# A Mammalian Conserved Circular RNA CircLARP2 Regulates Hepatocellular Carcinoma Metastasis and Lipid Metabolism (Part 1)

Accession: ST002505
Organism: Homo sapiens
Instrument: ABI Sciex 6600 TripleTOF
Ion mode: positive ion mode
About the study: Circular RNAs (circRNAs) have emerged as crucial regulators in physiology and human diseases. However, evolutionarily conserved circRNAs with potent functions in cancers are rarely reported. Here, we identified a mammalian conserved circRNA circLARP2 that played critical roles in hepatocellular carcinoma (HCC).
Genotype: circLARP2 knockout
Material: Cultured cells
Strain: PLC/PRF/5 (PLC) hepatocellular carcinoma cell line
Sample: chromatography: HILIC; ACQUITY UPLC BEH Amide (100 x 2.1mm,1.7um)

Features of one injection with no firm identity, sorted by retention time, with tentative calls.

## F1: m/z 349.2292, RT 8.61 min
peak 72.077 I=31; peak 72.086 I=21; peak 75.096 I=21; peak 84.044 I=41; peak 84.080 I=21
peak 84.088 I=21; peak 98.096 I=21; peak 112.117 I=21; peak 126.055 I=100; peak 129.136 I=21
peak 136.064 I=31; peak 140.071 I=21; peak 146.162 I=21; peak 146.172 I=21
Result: Low-mass fragments fit 140.071 C7H10NO2+, 98.096 C6H12N+, 84.080 C5H10N+, 84.044 C4H6NO+. Possible markers: 84.080 (lysine or pipecolate immonium), 84.044 (glutamate or glutamine fragment).

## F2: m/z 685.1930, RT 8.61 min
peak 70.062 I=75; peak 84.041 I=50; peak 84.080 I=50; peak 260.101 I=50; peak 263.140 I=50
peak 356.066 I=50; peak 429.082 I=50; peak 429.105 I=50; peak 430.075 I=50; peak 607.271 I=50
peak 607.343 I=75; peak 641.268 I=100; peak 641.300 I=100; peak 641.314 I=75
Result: Low-mass fragments fit 84.080 C5H10N+. Possible markers: 84.080 (lysine or pipecolate immonium). The spectrum may be mixed.

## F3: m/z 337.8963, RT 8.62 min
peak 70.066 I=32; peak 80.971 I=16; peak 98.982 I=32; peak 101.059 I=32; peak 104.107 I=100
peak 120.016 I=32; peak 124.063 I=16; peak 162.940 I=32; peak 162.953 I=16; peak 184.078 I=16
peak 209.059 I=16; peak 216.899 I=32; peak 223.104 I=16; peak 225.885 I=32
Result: Low-mass fragments fit 104.107 C5H14NO+, 70.066 C4H8N+. Possible markers: 104.107 (choline), 70.066 (proline immonium).

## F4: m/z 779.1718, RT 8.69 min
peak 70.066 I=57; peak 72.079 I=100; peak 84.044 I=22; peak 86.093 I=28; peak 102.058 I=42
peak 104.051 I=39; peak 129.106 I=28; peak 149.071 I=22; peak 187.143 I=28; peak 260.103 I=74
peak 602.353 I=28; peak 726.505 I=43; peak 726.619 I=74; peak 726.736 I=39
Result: Low-mass fragments fit 84.044 C4H6NO+, 70.066 C4H8N+. Possible markers: 84.044 (glutamate or glutamine fragment), 70.066 (proline immonium). The spectrum may be mixed.

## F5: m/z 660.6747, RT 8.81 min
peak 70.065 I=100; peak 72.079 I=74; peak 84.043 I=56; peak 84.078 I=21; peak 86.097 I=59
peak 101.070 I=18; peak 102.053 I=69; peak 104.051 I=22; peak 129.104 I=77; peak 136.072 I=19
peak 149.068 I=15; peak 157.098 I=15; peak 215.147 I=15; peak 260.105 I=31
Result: Low-mass fragments fit 101.070 C4H9N2O+, 86.097 C5H12N+, 70.065 C4H8N+. Possible markers: 86.097 (leucine or isoleucine immonium), 70.065 (proline immonium). The spectrum may be mixed.

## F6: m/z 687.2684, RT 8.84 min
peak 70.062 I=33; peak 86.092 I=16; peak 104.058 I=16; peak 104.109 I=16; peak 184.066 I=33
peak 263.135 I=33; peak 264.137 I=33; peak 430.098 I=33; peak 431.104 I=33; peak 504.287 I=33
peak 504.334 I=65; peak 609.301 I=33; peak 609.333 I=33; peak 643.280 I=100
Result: Mass differences fit CO2 to 643.280.

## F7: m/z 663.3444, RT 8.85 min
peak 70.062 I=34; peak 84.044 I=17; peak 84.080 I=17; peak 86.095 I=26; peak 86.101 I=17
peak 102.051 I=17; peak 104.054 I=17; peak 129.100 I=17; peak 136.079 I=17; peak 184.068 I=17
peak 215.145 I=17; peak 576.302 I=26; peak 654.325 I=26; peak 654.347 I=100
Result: Low-mass fragments fit 84.080 C5H10N+, 84.044 C4H6NO+. Possible markers: 84.080 (lysine or pipecolate immonium), 84.044 (glutamate or glutamine fragment). The spectrum may be mixed.

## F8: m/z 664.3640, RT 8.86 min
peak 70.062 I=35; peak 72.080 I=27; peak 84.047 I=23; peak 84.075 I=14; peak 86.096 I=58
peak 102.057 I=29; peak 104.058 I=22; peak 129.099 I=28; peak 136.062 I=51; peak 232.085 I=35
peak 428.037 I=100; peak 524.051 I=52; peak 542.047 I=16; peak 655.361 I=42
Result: Low-mass fragments fit 86.096 C5H12N+, 72.080 C4H10N+. The spectrum may be mixed.

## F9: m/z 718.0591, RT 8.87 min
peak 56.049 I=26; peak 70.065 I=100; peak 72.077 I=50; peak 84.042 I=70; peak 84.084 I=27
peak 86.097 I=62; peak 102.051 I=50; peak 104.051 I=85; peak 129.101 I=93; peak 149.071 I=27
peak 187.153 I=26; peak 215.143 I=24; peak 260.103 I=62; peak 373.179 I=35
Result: Low-mass fragments fit 86.097 C5H12N+, 70.065 C4H8N+, 56.049 C3H6N+. Possible markers: 70.065 (proline immonium). The spectrum may be mixed.

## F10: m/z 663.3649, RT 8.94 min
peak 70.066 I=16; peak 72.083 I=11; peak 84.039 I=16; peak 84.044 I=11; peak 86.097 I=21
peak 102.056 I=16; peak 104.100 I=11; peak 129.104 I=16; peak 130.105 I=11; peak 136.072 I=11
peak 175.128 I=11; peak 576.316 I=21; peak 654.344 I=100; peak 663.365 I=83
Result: Low-mass fragments fit 102.056 C4H8NO2+, 86.097 C5H12N+, 84.044 C4H6NO+, 70.066 C4H8N+. Possible markers: 86.097 (leucine or isoleucine immonium), 70.066 (proline immonium).

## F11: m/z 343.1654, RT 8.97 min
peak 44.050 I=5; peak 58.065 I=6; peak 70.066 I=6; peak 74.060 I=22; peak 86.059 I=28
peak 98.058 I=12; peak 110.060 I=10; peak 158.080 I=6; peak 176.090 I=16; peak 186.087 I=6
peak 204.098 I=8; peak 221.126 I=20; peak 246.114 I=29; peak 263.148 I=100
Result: Low-mass fragments fit 86.059 C4H8NO+, 74.060 C3H8NO+, 70.066 C4H8N+, 58.065 C3H8N+.

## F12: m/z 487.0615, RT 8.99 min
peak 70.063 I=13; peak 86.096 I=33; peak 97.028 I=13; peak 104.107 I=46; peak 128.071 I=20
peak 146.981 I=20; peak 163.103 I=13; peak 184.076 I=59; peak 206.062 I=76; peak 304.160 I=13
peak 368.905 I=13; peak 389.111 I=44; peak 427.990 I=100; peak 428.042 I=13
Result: Mass differences fit C3H9N to 427.990. Low-mass fragments fit 128.071 C6H10NO2+, 104.107 C5H14NO+, 86.096 C5H12N+. Possible markers: 104.107 (choline). The spectrum may be mixed.

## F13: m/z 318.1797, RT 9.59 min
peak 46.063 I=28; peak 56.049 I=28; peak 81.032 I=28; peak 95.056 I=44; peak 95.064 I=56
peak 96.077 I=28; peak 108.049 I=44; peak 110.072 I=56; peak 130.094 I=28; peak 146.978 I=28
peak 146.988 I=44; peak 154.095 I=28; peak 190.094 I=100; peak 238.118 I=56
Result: Low-mass fragments fit 56.049 C3H6N+. The spectrum may be mixed.

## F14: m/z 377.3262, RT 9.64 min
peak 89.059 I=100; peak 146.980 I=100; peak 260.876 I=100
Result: Ion formula probably C21H45O5+. Another ion of the same compound would help confirm this. The spectrum may be mixed.

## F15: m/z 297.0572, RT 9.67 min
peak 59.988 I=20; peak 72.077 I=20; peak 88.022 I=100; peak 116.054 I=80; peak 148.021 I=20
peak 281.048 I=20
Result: Ion formula probably C9H17N2O5S2+.
Peak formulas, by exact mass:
- m/z 148.021 C8H6NS+ (loss of CH11NO5S)
- m/z 116.054 C5H10NS+ (loss of C4H7NO5S)
- m/z 88.022 C3H6NS+

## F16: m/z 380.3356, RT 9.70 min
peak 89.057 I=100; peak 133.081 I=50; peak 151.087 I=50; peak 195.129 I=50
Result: Ion formula probably C20H46NO5+. Some main peaks are unassigned, so the spectrum may be mixed. The spectrum may be mixed.

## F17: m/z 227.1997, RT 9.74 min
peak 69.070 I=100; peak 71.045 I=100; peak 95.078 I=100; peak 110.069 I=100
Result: The ion is C14H27O2+. Some main peaks are unassigned, so the spectrum may be mixed. The spectrum may be mixed.

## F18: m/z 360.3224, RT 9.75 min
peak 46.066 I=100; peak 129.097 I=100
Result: Ion formula probably C22H43NNaO+. Another ion of the same compound would help confirm this. The spectrum may be mixed.
Peak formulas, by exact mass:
- m/z 46.066 C2H8N+

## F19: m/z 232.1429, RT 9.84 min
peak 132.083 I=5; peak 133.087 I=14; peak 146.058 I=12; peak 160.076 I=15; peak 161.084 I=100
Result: Formula candidates: C13H18N3O+, score 0.17. The spectrum may be mixed.

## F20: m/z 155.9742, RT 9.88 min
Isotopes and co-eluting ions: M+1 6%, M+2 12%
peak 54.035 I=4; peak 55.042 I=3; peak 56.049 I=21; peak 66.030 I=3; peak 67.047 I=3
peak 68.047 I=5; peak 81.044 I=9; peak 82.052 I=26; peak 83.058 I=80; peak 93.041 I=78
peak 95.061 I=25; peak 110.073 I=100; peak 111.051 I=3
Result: Unassigned.

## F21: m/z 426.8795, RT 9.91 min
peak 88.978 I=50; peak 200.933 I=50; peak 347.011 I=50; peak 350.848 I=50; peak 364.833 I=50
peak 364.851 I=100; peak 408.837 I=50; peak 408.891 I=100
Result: Likely inorganic or metal-containing ion.

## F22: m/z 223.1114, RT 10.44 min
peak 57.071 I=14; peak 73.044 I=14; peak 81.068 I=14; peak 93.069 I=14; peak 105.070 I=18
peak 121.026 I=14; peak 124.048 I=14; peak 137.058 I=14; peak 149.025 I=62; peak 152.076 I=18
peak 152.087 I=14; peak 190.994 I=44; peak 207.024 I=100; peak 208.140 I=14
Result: Low-mass fragments fit 105.070 C8H9+, 57.071 C4H9+. The spectrum may be mixed.
